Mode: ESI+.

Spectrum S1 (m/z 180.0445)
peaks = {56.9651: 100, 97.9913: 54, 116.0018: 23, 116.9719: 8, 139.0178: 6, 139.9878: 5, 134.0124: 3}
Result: Likely calcium adduct ion: CaC6H10N3O+. Confidence 0.94. RT = 4.7 min

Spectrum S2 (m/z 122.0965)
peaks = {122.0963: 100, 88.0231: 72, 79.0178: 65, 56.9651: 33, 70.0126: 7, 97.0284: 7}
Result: Tentative composition C8H12N+. Possibly formed in the source. Much of the strong signal is not assigned to this ion. RT = 4.7 min

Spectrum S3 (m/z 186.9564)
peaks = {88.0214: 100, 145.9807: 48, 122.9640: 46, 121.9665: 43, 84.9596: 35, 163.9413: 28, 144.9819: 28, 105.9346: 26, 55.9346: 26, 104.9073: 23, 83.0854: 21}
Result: Likely inorganic or metal-containing ion. Confidence 0.80. RT = 4.7 min

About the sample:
Instrument: Q Exactive
Method: LC-MS/MS, Q Exactive, DDA
Run type: blank
Data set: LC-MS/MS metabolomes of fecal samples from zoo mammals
Keywords: Feces
